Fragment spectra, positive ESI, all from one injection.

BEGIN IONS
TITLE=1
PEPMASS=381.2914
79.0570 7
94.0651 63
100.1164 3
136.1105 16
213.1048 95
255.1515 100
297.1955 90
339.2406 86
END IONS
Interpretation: [M+H]+ of C25H36N2O; a weak lead is 1,3-bis[2,6-di(propan-2-yl)phenyl]urea, CC(C)c1cccc(C(C)C)c1NC(=O)Nc1c(C(C)C)cccc1C(C)C or something close to it. Likely class: Benzene and substituted derivatives. It comes off at 11.1 min.
Peak assignments: 94.0651: C6H8N+ | 213.1048: C13H13N2O+ | 255.1515: C16H19N2O+ | 297.1955: C19H25N2O+ | 339.2406: C22H31N2O+
Structure candidates for C25H36N2O [M+H]+, most likely first: 1,3-bis[2,6-di(propan-2-yl)phenyl]urea, CC(C)c1cccc(C(C)C)c1NC(=O)Nc1c(C(C)C)cccc1C(C)C, p=37% | none of these, p=63%

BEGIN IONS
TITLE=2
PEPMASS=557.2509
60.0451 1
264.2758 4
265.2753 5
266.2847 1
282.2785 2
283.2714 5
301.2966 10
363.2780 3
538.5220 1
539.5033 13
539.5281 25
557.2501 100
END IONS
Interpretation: Ion formula probably C32H38NaO7+. Another ion of the same compound would help confirm this. It comes off at 11.1 min.

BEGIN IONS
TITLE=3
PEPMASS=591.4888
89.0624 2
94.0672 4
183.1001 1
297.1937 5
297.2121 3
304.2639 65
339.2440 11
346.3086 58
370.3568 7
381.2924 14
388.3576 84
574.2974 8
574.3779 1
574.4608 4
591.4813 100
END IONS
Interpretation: Ranked ion formulas (unconfirmed): C39H63N2O2+ 0.74. Top candidate: [M+H]+ of C39H62N2O2. Assuming C39H63N2O2+: assigned ions: 574.4608 C39H60NO2+, 388.3576 C26H46NO+, 381.2924 C25H37N2O+, 346.3086 C23H40NO+, 339.2440 C22H31N2O+, 304.2639 C20H34NO+, 297.1937 C19H25N2O+. It comes off at 11.1 min.

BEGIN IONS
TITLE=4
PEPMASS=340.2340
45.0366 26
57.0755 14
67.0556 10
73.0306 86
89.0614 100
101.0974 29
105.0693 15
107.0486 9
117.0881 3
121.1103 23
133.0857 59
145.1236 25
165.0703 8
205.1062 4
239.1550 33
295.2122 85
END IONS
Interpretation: Likely formula C15H30O7 ([M+NH4]+, ion C15H34NO7+). It comes off at 11.1 min.
Peak assignments: 67.0556: C5H7+ | 89.0614: C4H9O2+ | 101.0974: C6H13O+ | 105.0693: C8H9+ | 107.0486: C7H7O+ | 133.0857: C6H13O3+ | 145.1236: C8H17O2+ | 295.2122: C14H31O6+
Structure candidates for C15H30O7 [M+NH4]+, most likely first: CCCCOCCOCCOCCOCCOCCOC=O (in silico), p=23% | none of these, p=77%

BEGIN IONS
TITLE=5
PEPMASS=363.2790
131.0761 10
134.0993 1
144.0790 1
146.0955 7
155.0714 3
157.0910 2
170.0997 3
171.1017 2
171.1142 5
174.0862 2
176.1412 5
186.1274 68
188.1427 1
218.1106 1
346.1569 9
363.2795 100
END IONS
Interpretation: [M+H]+ of C25H34N2; best candidate, uncertain: Bis(2,6-diisopropylphenyl)carbodiimide, CC(C)c1cccc(C(C)C)c1N=C=Nc1c(C(C)C)cccc1C(C)C. This scan alone may not settle the call. It comes off at 11.1 min.
Peak assignments: 146.0955: C10H12N+ | 186.1274: C13H16N+ | 363.2795: precursor
Structure candidates for C25H34N2 [M+H]+, most likely first: Bis(2,6-diisopropylphenyl)carbodiimide, CC(C)c1cccc(C(C)C)c1N=C=Nc1c(C(C)C)cccc1C(C)C, p=66% | N,N'-bis[2,3-di(propan-2-yl)phenyl]methanediimine, CC(C)c1cccc(N=C=Nc2cccc(C(C)C)c2C(C)C)c1C(C)C, p=5% | N,N'-bis[2,4-di(propan-2-yl)phenyl]methanediimine, CC(C)c1ccc(N=C=Nc2ccc(C(C)C)cc2C(C)C)c(C(C)C)c1, p=4% | none of these, p=25%

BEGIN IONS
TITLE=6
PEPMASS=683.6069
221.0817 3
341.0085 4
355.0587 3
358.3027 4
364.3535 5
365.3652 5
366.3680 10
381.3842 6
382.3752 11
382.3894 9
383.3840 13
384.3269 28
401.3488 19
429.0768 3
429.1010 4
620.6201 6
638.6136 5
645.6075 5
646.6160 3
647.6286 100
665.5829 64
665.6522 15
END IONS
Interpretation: Ion formula probably C44H79N2O3+. Another ion of the same compound would help confirm this. Some main peaks are unassigned, so the spectrum may be mixed. It comes off at 11.1 min.

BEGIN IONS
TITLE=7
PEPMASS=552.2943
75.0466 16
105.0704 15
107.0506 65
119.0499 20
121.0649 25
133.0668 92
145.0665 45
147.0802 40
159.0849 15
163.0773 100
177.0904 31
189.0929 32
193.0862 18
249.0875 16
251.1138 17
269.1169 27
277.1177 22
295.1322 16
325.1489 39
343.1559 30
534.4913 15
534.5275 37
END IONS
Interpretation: Low-mass fragments fit 105.0704 C8H9+. It comes off at 11.1 min.

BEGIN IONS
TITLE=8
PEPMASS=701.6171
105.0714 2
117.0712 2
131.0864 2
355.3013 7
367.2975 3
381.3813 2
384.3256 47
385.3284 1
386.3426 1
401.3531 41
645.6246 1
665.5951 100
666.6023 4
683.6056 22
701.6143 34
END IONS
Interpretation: [M+H]+ of C44H80N2O4; a weak lead is CCCCCCC(O)CCCCCCCCCCC(=O)NCc1cccc(CNC(=O)CCCCCCCCCCC(O)CCCCCC)c1 or something close to it. Likely class: Fatty Acyls. It comes off at 11.1 min.
Peak assignments: 355.3013: C25H39O+ | 384.3256: C26H42NO+ | 401.3531: C26H45N2O+ | 665.5951: C44H77N2O2+ | 683.6056: C44H79N2O3+ | 701.6143: precursor
Structure candidates for C44H80N2O4 [M+H]+, most likely first: CCCCCCC(O)CCCCCCCCCCC(=O)NCc1cccc(CNC(=O)CCCCCCCCCCC(O)CCCCCC)c1, p=55% | CCCCCCC(O)CCCCCCCCCCC(=O)NCc1ccc(CNC(=O)CCCCCCCCCCC(O)CCCCCC)cc1, p=5% | none of these, p=40%

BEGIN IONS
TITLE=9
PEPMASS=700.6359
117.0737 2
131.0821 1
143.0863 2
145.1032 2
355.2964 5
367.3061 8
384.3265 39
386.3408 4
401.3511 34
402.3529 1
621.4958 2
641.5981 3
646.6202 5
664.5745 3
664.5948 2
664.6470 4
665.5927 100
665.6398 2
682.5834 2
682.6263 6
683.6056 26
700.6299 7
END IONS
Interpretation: Ion formula probably C44H82N3O3+. It comes off at 11.1 min.
Peak assignments: 355.2964: C20H39N2O3+ | 401.3511: C26H45N2O+ | 665.5927: C44H77N2O2+ | 682.6263: C44H80N3O2+ | 683.6056: C44H79N2O3+ | 700.6299: precursor

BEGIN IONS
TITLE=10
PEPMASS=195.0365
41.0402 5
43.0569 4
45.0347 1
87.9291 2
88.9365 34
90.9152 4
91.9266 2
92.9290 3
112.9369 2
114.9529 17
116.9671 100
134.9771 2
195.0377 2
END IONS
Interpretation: Likely inorganic or metal-containing ion. It comes off at 11.1 min.

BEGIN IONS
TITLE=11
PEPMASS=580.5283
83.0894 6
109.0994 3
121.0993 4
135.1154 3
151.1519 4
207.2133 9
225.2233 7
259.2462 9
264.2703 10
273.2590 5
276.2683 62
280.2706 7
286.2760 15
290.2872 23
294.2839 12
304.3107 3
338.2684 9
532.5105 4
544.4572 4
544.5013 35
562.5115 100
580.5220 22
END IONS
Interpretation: Ion formula probably C36H70NO4+. It comes off at 11.1 min.

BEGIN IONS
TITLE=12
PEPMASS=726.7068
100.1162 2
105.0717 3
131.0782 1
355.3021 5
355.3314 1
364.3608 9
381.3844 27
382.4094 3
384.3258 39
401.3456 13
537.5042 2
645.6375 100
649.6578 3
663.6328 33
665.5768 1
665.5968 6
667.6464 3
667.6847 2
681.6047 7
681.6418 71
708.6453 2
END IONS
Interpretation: Ranked ion formulas (unconfirmed): C49H92NO2+ 0.24. It comes off at 11.1 min.

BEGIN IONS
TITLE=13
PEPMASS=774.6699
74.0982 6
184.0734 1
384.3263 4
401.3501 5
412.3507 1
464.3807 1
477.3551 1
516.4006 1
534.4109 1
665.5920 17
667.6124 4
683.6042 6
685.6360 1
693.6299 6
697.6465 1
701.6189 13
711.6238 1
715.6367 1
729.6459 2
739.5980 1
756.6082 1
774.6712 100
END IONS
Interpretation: Losses from the precursor: CH3NO to 729.6459, C3H9NO2 to 683.6042. Low-mass fragments fit 74.0982 C4H12N+. It comes off at 11.2 min.

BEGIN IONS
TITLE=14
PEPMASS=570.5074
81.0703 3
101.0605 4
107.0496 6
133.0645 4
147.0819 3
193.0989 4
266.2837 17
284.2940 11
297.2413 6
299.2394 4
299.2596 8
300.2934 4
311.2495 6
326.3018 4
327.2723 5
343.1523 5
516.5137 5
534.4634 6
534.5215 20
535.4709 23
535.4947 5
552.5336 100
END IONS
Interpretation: Ion formula probably C34H68NO5+. It comes off at 11.2 min.

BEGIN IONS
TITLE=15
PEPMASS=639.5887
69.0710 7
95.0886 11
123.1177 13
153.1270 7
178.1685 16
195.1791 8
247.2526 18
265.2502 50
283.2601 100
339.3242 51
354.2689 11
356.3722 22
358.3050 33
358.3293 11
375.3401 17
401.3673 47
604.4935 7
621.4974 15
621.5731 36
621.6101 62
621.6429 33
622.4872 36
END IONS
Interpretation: Ion formula probably C40H79O5+. This scan alone may not settle the call. It comes off at 11.2 min.

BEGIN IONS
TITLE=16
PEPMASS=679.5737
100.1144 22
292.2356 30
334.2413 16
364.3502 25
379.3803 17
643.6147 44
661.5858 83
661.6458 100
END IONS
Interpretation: Ion formula probably C42H76N2NaO3+. Another ion of the same compound would help confirm this. It comes off at 11.2 min.

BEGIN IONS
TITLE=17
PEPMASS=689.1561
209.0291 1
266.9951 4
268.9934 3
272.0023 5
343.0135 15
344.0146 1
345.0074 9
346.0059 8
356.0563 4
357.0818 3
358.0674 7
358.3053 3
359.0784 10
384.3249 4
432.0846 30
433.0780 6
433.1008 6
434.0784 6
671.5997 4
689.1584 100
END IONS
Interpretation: Ranked ion formulas (unconfirmed): C22H34N4O19P+ 0.20. It comes off at 11.2 min.

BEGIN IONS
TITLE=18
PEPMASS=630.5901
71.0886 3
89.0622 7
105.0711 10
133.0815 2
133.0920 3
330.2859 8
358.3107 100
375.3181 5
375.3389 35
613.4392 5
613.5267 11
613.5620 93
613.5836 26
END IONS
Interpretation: [M+NH4]+ of C40H72N2O2; a weak lead is CCCCCCCCCCCCCCCC(=O)NCc1cccc(CNC(=O)CCCCCCCCCCCCCCC)c1 or something close to it. It comes off at 11.2 min.
Peak assignments: 105.0711: C8H9+ | 358.3107: C24H40NO+ | 375.3389: C24H43N2O+ | 613.5620: C40H73N2O2+
Structure candidates for C40H72N2O2 [M+NH4]+, most likely first: CCCCCCCCCCCCCCCC(=O)NCc1cccc(CNC(=O)CCCCCCCCCCCCCCC)c1, p=67% | none of these, p=33%

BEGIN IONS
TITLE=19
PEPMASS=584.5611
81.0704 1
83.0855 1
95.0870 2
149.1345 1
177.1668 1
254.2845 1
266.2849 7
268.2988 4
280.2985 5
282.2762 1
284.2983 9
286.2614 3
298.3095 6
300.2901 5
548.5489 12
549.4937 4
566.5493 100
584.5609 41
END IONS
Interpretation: A weak lead: Cer 36:0;O3, C36H73NO4, [M+H]+. It comes off at 11.2 min.
Peak assignments: 266.2849: C18H36N+ | 268.2988: C18H38N+ | 280.2985: C19H38N+ | 284.2983: C18H38NO+ | 298.3095: C19H40NO+ | 300.2901: C18H38NO2+ | 566.5493: C36H72NO3+ | 584.5609: precursor

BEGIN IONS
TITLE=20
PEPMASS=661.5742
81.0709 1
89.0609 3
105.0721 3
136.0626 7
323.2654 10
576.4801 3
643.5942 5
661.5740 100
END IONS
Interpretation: Composition C40H78NaO5+; not identified further. Another ion of the same compound would help confirm this. It comes off at 11.2 min.

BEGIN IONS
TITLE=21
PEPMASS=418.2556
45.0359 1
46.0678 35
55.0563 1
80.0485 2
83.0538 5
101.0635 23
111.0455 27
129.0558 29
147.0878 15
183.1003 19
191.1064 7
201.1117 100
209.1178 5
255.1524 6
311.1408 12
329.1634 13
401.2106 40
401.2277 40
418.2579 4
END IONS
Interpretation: Losses from the precursor: NH3 to 401.2277. Low-mass fragments fit 111.0455 C6H7O2+. It comes off at 11.2 min.

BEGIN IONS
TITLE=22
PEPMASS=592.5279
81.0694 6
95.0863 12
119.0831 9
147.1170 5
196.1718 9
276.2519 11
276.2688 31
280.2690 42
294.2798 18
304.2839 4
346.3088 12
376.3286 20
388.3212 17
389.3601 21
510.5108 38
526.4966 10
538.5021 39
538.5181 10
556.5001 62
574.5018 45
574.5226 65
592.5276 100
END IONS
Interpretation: Ion formula probably C37H70NO4+. It comes off at 11.2 min.
Peak assignments: 81.0694: C6H9+ | 95.0863: C7H11+ | 147.1170: C11H15+ | 196.1718: C12H22NO+ | 276.2519: C15H34NO3+ | 276.2688: C19H34N+ | 294.2798: C19H36NO+ | 304.2839: C17H38NO3+ | 389.3601: C23H49O4+ | 526.4966: C36H64NO+ | 538.5021: C37H64NO+ | 538.5181: C34H68NO3+ | 574.5226: C37H68NO3+ | 592.5276: precursor

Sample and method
Source given for the study: unidentified soil organisms
MS platform: TripleTOF 5600
Study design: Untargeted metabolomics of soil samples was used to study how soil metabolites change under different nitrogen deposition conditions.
Material: soil
Method: positive mode, TripleTOF 5600
Dataset: Nitrogen deposition soil samples
Accession: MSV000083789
